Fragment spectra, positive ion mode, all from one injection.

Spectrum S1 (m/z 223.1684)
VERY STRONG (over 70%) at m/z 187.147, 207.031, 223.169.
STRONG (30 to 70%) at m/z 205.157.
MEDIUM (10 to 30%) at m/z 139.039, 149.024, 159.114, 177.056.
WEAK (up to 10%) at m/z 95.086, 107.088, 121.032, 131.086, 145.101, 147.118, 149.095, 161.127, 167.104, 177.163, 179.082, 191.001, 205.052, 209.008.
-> C14H23O2+; most likely C14H22O2 as [M+H]+. No structure assigned. Retention time: 1182 s.

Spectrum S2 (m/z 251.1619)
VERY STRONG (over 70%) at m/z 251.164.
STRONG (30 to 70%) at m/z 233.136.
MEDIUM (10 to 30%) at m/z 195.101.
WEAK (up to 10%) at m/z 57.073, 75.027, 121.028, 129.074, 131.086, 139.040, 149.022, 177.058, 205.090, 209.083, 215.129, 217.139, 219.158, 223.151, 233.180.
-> Ion formula probably C15H23O3+. Retention time: 1182 s.

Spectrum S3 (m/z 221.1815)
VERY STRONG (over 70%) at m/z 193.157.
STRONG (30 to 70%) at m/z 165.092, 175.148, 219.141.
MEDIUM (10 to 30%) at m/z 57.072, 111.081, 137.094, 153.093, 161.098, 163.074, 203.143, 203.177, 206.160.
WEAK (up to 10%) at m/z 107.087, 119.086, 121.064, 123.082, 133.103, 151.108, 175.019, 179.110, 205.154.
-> No annotation. Retention time: 1183 s.

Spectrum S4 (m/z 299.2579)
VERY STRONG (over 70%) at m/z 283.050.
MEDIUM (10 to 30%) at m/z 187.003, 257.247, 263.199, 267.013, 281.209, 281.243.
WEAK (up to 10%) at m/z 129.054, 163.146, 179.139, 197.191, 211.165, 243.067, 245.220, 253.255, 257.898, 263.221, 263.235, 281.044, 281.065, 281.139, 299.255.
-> Ion formula probably C18H35O3+. Some main peaks are unassigned, so the spectrum may be mixed. Retention time: 1185 s.

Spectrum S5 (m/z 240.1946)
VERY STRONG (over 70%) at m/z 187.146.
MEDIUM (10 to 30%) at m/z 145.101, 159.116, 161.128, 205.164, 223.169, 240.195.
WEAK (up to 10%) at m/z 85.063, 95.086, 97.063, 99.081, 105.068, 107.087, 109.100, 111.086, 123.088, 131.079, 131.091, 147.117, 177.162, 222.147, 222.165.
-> Composition C14H26NO2+; not identified further. Some main peaks are unassigned, so the spectrum may be mixed. Retention time: 1186 s.

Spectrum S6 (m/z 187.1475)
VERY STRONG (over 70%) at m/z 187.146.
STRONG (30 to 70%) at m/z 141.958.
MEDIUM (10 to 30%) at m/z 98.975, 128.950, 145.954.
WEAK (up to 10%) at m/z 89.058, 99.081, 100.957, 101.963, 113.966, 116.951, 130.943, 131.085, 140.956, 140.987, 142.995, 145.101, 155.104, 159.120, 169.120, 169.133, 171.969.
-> Losses from the precursor: C3H6 to 145.101, C4H8 to 131.085. Retention time: 1187 s.

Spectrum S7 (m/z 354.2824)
VERY STRONG (over 70%) at m/z 103.076 [C5H11O2+].
STRONG (30 to 70%) at m/z 175.131, 354.279.
MEDIUM (10 to 30%) at m/z 291.243, 337.238.
WEAK (up to 10%) at m/z 59.049 [C3H7O+], 83.082, 119.070 [C5H11O3+], 163.133 [C8H19O3+ (C9H21NO3 lost)], 164.141, 267.043, 273.207 [C15H29O4+ (C2H11NO2 lost)], 273.226, 291.222, 294.085, 298.158, 308.175, 309.205, 313.208, 319.238, 336.177, 341.072.
-> [M+NH4]+ of C17H36O6; best candidate, uncertain: CCCCOCCOCCOCOCCOCCOCCCC. This scan alone may not settle the call. Confidence 0.56. Retention time: 1188 s.
Candidates for C17H36O6 [M+NH4]+, with the chance of each: CCCCOCCOCCOCOCCOCCOCCCC (0.56); not listed (0.44)

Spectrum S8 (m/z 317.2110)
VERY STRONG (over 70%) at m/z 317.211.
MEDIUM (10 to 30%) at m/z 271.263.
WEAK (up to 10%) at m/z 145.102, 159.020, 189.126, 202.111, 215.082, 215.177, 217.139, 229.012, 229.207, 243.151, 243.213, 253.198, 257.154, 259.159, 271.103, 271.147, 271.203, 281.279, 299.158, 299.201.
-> C20H29O3+; most likely C20H28O3 as [M+H]+. No structure assigned. Retention time: 1189 s.

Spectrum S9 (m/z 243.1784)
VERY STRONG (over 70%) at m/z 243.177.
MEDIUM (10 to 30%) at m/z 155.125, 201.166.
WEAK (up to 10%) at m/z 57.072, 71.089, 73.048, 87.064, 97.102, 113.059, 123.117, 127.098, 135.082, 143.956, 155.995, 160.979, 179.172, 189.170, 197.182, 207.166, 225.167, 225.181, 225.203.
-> Losses from the precursor: H2O to 225.167. Small ions: 123.117 C9H15+, 97.102 C7H13+. Retention time: 1192 s.

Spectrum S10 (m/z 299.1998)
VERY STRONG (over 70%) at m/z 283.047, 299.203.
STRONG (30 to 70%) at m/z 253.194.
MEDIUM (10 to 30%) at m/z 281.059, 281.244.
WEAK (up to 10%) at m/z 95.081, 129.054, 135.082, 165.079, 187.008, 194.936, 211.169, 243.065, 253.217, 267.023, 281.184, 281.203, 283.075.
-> Composition C20H27O2+; not identified further. This scan alone may not settle the call. Retention time: 1192 s.

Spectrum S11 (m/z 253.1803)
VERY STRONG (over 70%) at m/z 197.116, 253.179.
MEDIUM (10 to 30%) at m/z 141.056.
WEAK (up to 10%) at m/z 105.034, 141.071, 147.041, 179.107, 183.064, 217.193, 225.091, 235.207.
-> Losses from the precursor: C4H8 to 197.116. Ranked ion formulas (unconfirmed): C15H25O3+ 0.63. If right, neutral C15H24O3, [M+H]+. Under C15H25O3+: fragments: 197.116 C11H17O3+, 179.107 C11H15O2+, 141.056 C7H9O3+. Retention time: 1194 s.

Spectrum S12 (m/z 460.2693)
VERY STRONG (over 70%) at m/z 119.086 [C9H11+], 415.211 [C24H31O6+ (C2H7N lost)].
STRONG (30 to 70%) at m/z 135.080 [C9H11O+].
MEDIUM (10 to 30%) at m/z 281.141.
WEAK (up to 10%) at m/z 107.085, 111.042, 129.053, 133.065, 147.061, 263.125, 263.137, 295.118, 397.203, 460.267 [precursor].
-> Ion formula probably C26H38NO6+. Confidence 0.59. Retention time: 1195 s.

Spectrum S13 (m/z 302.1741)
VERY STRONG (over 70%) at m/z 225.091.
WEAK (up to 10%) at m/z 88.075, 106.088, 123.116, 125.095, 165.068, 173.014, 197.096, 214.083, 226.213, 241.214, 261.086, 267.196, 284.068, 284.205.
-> Ranked ion formulas (unconfirmed): C18H24NO3+ 0.70. If right, neutral C18H23NO3, [M+H]+. Under C18H24NO3+: peaks explained: 225.091 C15H13O2+, 197.096 C14H13O+, 123.116 C9H15+. Retention time: 1201 s.

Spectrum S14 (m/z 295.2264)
VERY STRONG (over 70%) at m/z 277.216 [C18H29O2+ (H2O lost)], 295.223 [precursor].
MEDIUM (10 to 30%) at m/z 239.131, 277.178.
WEAK (up to 10%) at m/z 121.095, 133.063, 135.119, 137.097, 147.112, 149.126, 163.076, 175.139, 193.128, 199.142, 207.036, 221.115, 237.150 [C14H21O3+ (C4H10 lost)], 249.097, 249.219 [C17H29O+ (CH2O2 lost)], 259.173, 259.198, 277.082.
-> C18H31O3+; most likely C18H30O3 as [M+H]+. No structure assigned. Confidence 0.83. Retention time: 1203 s.

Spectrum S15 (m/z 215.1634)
VERY STRONG (over 70%) at m/z 127.113 [C8H15O+ (C4H8O2 lost)].
STRONG (30 to 70%) at m/z 215.166 [precursor].
MEDIUM (10 to 30%) at m/z 109.101 [C8H13+ (C4H10O3 lost)], 157.023, 157.036.
WEAK (up to 10%) at m/z 71.049 [C4H7O+ (C8H16O2 lost)], 89.060, 98.976, 129.006, 142.000, 143.104, 161.134, 179.141 [C12H19O+ (2 H2O lost)], 197.192.
-> C12H23O3+; most likely C12H22O3 as [M+H]+. No structure assigned. Confidence 0.73. Retention time: 1205 s.
Candidates for C12H22O3 [M+H]+, with the chance of each: (3-methyloxiran-2-yl)methyl octanoate, CCCCCCCC(=O)OCC1OC1C (0.18); CCCCCCCC(=O)OCC=CCO (in silico) (0.03); not listed (0.79)

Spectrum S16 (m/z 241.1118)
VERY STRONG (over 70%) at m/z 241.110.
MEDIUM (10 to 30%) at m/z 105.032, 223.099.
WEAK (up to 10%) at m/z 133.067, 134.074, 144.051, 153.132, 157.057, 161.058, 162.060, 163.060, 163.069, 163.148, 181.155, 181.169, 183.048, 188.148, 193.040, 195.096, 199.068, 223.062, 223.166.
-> No annotation. Retention time: 1205 s.

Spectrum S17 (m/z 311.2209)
VERY STRONG (over 70%) at m/z 293.211 [C18H29O3+ (H2O lost)].
STRONG (30 to 70%) at m/z 275.201 [C18H27O2+ (2 H2O lost)].
WEAK (up to 10%) at m/z 95.088, 107.086 [C8H11+], 125.093, 137.095 [C9H13O+ (C9H18O3 lost)], 139.110 [C9H15O+ (C9H16O3 lost)], 143.064, 145.105, 151.109, 155.103, 155.111, 181.119, 207.031, 221.089, 229.190, 237.148, 239.178 [C18H23+ (H8O4 lost)], 247.213, 257.184, 293.094, 311.216.
-> C18H31O4+; most likely C18H30O4 as [M+H]+. No structure assigned. Confidence 0.76. Retention time: 1205 s.

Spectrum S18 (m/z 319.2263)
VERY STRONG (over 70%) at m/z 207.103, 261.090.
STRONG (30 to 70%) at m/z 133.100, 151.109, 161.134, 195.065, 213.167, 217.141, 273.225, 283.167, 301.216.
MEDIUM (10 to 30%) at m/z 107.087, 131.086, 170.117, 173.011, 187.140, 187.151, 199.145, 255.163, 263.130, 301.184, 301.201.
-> Losses from the precursor: H2O to 301.216. Small ions: 131.086 C10H11+, 107.087 C8H11+. Retention time: 1205 s.

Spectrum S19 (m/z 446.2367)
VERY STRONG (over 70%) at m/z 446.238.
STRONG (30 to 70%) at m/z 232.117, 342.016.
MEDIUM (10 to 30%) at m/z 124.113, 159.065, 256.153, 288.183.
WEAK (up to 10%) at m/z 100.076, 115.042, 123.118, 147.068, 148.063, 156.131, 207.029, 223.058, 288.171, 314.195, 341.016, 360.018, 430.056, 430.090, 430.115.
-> Small ions: 124.113 C8H14N+, 123.118 C9H15+. Retention time: 1207 s.

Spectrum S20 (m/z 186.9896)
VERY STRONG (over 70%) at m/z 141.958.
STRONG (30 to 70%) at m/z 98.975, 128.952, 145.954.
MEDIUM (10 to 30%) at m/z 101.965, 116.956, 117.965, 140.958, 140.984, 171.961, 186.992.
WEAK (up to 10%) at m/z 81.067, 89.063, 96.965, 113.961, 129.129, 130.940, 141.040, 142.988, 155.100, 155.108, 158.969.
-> Reads as inorganic or metal-containing ion. Confidence 0.80. Retention time: 1208 s.

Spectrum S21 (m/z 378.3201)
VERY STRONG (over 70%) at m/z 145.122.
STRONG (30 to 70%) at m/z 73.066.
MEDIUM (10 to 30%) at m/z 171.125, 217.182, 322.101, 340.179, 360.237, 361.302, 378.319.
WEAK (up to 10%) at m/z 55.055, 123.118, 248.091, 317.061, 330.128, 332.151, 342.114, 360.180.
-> Ranked ion formulas (unconfirmed): C20H44NO5+ 0.36. Retention time: 1208 s.

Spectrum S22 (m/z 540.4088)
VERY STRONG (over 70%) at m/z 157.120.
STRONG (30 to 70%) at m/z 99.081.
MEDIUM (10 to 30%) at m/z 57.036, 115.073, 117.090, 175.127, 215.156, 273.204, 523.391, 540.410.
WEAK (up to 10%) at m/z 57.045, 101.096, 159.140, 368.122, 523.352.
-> Composition C27H58NO9+; not identified further. This scan alone may not settle the call. Some main peaks are unassigned, so the spectrum may be mixed. Retention time: 1208 s.

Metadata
Instrument: TripleTOF 5600
Sample metadata: method: TripleTOF 5600+ positive, Phenyl-Hexyl nanoLC; run type: medium control; material: culture medium; treatment: 5.13 M NaCl
Study: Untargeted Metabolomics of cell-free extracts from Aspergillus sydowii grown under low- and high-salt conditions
